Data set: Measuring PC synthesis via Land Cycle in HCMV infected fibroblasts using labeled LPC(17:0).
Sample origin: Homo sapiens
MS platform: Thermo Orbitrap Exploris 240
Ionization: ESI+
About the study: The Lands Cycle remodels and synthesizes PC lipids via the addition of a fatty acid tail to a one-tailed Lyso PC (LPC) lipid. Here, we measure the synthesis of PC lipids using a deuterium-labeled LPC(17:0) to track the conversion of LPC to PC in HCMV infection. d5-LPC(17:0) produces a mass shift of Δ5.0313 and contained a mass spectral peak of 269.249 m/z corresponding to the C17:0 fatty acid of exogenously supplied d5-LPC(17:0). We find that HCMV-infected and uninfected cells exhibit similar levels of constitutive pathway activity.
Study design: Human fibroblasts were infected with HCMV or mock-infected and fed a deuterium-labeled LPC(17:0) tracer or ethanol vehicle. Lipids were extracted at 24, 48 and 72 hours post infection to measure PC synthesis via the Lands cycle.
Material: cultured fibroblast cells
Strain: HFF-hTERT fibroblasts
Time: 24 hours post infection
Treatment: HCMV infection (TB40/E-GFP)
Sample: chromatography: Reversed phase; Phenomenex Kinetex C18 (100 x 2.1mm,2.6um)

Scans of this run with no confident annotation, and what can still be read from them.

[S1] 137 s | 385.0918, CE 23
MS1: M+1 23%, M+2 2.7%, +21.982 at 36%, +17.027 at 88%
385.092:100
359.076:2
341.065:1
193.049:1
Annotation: Fragment formulas: 359.076 C18H15O8+, 341.065 C18H13O7+, 193.049 C10H9O4+. [M+H]+ of C20H16O8; best candidate, uncertain: O=C1OCCOC(=O)c2ccc(cc2)C(=O)OCCOC(=O)c2ccc1cc2. (p = 0.63).
Chance of each structure for C20H16O8 [M+H]+: O=C1OCCOC(=O)c2ccc(cc2)C(=O)OCCOC(=O)c2ccc1cc2: 63%; O=C1OCCOC(=O)c2cccc(c2)C(=O)OCCOC(=O)c2cccc1c2: 5%; other: 32%

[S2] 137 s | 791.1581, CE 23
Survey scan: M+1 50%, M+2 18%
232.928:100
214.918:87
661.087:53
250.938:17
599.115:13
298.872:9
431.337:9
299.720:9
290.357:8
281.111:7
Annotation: Ion formula probably C40H32NaO16+. This ion alone may not settle the call. Some main peaks are unassigned, so the spectrum may be mixed.

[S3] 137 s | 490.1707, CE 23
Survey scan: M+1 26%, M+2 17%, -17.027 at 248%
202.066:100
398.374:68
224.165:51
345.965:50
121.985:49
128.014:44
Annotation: Ion formula probably C24H28NO10+. This ion alone may not settle the call. (p = 0.89)

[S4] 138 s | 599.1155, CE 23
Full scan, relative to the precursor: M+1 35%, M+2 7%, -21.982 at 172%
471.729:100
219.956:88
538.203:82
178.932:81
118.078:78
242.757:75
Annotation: Ion formula probably C30H24NaO12+. This ion alone may not settle the call. Some main peaks are unassigned, so the spectrum may be mixed.

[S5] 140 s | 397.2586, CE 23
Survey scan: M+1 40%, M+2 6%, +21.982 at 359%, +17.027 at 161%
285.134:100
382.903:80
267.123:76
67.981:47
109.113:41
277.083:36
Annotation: Assigned ions: 285.134 C14H21O6+, 267.123 C14H19O5+. Ion formula probably C22H37O6+.

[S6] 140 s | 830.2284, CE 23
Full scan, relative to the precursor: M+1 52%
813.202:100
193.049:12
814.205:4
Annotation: Losses from the precursor: NH3 to 813.202. Fragment formulas: 813.202 C42H37O17+, 193.049 C10H9O4+. [M+NH4]+ of C42H36O17; best candidate, uncertain: O=C1OCCOCCOC(=O)c2ccc(cc2)C(=O)OCCOC(=O)c2ccc(cc2)C(=O)OCCOC(=O)c2ccc(cc2)C(=O)OCCOC(=O)c2ccc1cc2. (p = 0.54).
Chance of each structure for C42H36O17 [M+NH4]+: O=C1OCCOCCOC(=O)c2ccc(cc2)C(=O)OCCOC(=O)c2ccc(cc2)C(=O)OCCOC(=O)c2ccc(cc2)C(=O)OCCOC(=O)c2ccc1cc2: 54%; other: 46%

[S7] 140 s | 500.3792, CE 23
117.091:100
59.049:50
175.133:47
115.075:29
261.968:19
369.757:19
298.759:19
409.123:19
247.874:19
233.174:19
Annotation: Main product ions: 117.091 C6H13O2+, 59.049 C3H7O+. [M+NH4]+ of C24H50O9; best candidate, uncertain: PPG (8), CC(O)COC(C)COC(C)COC(C)COC(C)COC(C)COC(C)COC(C)CO. (p = 0.52).
Chance of each structure for C24H50O9 [M+NH4]+: PPG (8), CC(O)COC(C)COC(C)COC(C)COC(C)COC(C)COC(C)COC(C)CO: 52%; other: 48%

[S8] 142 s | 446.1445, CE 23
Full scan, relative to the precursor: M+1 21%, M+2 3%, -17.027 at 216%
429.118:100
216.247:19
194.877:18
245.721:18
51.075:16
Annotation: Losses from the precursor: NH3 to 429.118. Ion formula probably C22H24NO9+. This ion alone may not settle the call. (p = 0.76)

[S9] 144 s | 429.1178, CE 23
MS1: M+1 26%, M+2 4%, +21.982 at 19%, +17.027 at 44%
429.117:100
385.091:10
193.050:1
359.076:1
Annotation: Peaks explained: 385.091 C20H17O8+, 359.076 C18H15O8+, 193.050 C10H9O4+. Ion formula probably C22H21O9+. (p = 0.77)

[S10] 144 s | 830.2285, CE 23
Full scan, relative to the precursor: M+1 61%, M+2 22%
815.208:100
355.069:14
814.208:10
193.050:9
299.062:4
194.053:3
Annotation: Ion formula probably C42H40NO17+. This ion alone may not settle the call.

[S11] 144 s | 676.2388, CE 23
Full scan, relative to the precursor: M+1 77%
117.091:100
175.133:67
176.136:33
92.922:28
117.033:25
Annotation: No formula scored well. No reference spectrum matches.

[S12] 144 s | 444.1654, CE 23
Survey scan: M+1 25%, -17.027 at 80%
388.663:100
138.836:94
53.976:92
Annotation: Ion formula probably C23H26NO8+. This ion alone may not settle the call.

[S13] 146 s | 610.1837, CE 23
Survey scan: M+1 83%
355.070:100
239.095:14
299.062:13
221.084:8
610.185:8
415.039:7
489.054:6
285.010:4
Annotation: Reads as siloxane background ion. (p = 0.95)

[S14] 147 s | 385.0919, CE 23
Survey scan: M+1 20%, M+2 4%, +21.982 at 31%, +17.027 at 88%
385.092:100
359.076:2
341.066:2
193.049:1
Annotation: Assigned ions: 359.076 C18H15O8+, 341.066 C18H13O7+, 193.049 C10H9O4+. [M+H]+ of C20H16O8; best candidate, uncertain: O=C1OCCOC(=O)c2ccc(cc2)C(=O)OCCOC(=O)c2ccc1cc2. (p = 0.63).
Chance of each structure for C20H16O8 [M+H]+: O=C1OCCOC(=O)c2ccc(cc2)C(=O)OCCOC(=O)c2ccc1cc2: 63%; O=C1OCCOC(=O)c2cccc(c2)C(=O)OCCOC(=O)c2cccc1c2: 5%; other: 32%

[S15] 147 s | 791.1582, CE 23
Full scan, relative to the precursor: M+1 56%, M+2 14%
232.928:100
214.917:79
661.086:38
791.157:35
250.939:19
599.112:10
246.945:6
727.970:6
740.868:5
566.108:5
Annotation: Ion formula probably C40H32NaO16+. This ion alone may not settle the call. Some main peaks are unassigned, so the spectrum may be mixed.

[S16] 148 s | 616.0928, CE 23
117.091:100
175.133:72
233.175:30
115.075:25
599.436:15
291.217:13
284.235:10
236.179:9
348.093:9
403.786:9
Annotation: No formula scored well. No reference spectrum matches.

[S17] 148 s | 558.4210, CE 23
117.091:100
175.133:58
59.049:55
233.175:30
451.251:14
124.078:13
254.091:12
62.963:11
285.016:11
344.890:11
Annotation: Fragment formulas: 233.175 C12H25O4+, 175.133 C9H19O3+, 117.091 C6H13O2+, 59.049 C3H7O+. [M+NH4]+ of C27H56O10, probably PPG (9), CC(O)COC(C)COC(C)COC(C)COC(C)COC(C)COC(C)COC(C)COC(C)CO. Class: Organooxygen compounds. (p = 0.82).
Chance of each structure for C27H56O10 [M+NH4]+: PPG (9), CC(O)COC(C)COC(C)COC(C)COC(C)COC(C)COC(C)COC(C)COC(C)CO: 82%; other: 18%

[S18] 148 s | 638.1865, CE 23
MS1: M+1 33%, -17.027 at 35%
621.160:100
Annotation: Losses from the precursor: NH3 to 621.160. Ion formula probably C32H32NO13+. (p = 0.52)

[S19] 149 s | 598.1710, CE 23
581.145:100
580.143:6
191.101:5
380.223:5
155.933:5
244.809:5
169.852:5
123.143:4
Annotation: Losses from the precursor: NH3 to 581.145. Tentative formulas, best first: C27H35BrF2N3O5+ (57% of fragment height); C30H34BrFN3O4+ (57% of fragment height). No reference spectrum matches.

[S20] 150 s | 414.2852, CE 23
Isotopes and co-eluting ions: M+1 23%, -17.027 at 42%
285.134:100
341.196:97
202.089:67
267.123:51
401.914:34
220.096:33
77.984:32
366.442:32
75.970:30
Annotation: Ion formula probably C22H40NO6+. This ion alone may not settle the call. Some main peaks are unassigned, so the spectrum may be mixed.

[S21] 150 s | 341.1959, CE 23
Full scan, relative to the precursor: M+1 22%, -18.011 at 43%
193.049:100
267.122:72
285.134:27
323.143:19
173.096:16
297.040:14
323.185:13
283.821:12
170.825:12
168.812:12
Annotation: Losses from the precursor: H2O to 323.185, C4H8 to 285.134. Ion formula probably C18H29O6+. This ion alone may not settle the call.

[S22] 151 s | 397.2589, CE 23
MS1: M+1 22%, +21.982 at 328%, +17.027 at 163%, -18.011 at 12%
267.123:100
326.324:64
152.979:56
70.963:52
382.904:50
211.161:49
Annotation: Ion formula probably C22H37O6+. This scan alone may not settle the call.

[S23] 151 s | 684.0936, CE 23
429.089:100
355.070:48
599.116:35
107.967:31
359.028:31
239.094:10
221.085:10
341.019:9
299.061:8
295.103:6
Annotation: Reads as siloxane background ion. (p = 0.95) The spectrum may be mixed.

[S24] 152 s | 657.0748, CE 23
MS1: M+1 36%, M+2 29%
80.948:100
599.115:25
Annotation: Reads as inorganic or metal-containing ion. This scan alone may not settle the call. (p = 0.78)

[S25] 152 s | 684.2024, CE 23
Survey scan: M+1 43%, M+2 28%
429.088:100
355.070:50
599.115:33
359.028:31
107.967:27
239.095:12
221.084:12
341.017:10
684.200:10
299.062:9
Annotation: Reads as siloxane background ion. (p = 0.95)

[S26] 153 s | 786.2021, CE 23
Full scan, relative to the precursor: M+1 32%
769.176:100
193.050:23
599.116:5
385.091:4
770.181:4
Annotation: Losses from the precursor: NH3 to 769.176. Main product ions: 769.176 C40H33O16+, 193.050 C10H9O4+. [M+NH4]+ of C40H32O16, probably O=C1OCCOC(=O)c2ccc(cc2)C(=O)OCCOC(=O)c2ccc(cc2)C(=O)OCCOC(=O)c2ccc(cc2)C(=O)OCCOC(=O)c2ccc1cc2. (p = 0.72).
Chance of each structure for C40H32O16 [M+NH4]+: O=C1OCCOC(=O)c2ccc(cc2)C(=O)OCCOC(=O)c2ccc(cc2)C(=O)OCCOC(=O)c2ccc(cc2)C(=O)OCCOC(=O)c2ccc1cc2: 72%; other: 28%

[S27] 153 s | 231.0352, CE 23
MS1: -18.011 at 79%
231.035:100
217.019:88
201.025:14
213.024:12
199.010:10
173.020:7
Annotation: Reads as metal adduct ion. (p = 0.51)

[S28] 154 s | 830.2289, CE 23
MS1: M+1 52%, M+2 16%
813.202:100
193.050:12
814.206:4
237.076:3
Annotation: Losses from the precursor: NH3 to 813.202. Fragment formulas: 813.202 C42H37O17+, 193.050 C10H9O4+. [M+NH4]+ of C42H36O17; best candidate, uncertain: O=C1OCCOCCOC(=O)c2ccc(cc2)C(=O)OCCOC(=O)c2ccc(cc2)C(=O)OCCOC(=O)c2ccc(cc2)C(=O)OCCOC(=O)c2ccc1cc2. (p = 0.54).
Chance of each structure for C42H36O17 [M+NH4]+: O=C1OCCOCCOC(=O)c2ccc(cc2)C(=O)OCCOC(=O)c2ccc(cc2)C(=O)OCCOC(=O)c2ccc(cc2)C(=O)OCCOC(=O)c2ccc1cc2: 54%; other: 46%

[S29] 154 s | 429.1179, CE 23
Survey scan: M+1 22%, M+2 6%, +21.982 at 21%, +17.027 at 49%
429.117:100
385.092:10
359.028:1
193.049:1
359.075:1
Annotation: Reads as siloxane background ion. This scan alone may not settle the call. (p = 0.93)

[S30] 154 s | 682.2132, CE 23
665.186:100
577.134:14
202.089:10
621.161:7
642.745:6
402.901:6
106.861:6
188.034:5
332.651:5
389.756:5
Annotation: Losses from the precursor: NH3 to 665.186. Tentative formulas, best first: C34H36NO14+ (58% of fragment height); C32H38F2NO11S+ (67% of fragment height). The first would be C34H32O14 as [M+NH4]+. If C34H36NO14+: assigned ions: 665.186 C34H33O14+, 621.161 C32H29O13+, 577.134 C30H25O12+. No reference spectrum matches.

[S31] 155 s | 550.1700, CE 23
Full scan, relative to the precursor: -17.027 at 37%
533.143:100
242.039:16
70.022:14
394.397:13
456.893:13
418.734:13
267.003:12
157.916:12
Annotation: Losses from the precursor: NH3 to 533.143. Tentative formulas, best first: C26H34BrFN3O4+ (59% of fragment height). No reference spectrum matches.

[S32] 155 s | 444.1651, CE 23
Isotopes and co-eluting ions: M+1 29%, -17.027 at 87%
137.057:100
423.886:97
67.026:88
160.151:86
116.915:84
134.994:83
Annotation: Ion formula probably C23H26NO8+. This ion alone may not settle the call.

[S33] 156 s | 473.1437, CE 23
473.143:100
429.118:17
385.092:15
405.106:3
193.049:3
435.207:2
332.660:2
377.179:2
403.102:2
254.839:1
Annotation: Fragment formulas: 429.118 C22H21O9+, 385.092 C20H17O8+, 193.049 C10H9O4+. Tentatively O=C1OCCOCCOC(=O)c2cccc(c2)C(=O)OCCOCCOC(=O)c2cccc1c2 or a related isomer (C24H24O10, [M+H]+). (p = 0.52).
Chance of each structure for C24H24O10 [M+H]+: O=C1OCCOCCOC(=O)c2ccc(cc2)C(=O)OCCOCCOC(=O)c2ccc1cc2: 30%; O=C1OCCOCCOC(=O)c2cccc(c2)C(=O)OCCOCCOC(=O)c2cccc1c2: 26%; O=C1OCCOCCOC(=O)c2ccccc2C(=O)OCCOCCOC(=O)c2ccccc21: 5%; other: 39%

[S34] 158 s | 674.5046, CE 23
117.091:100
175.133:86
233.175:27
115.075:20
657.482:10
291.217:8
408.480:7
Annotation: Assigned ions: 175.133 C9H19O3+, 117.091 C6H13O2+. [M+NH4]+ of C33H68O12; best candidate, uncertain: PPG (11), CC(O)COC(C)COC(C)COC(C)COC(C)COC(C)COC(C)COC(C)COC(C)COC(C)COC(C)CO. (p = 0.70).
Chance of each structure for C33H68O12 [M+NH4]+: PPG (11), CC(O)COC(C)COC(C)COC(C)COC(C)COC(C)COC(C)COC(C)COC(C)COC(C)COC(C)CO: 70%; other: 30%
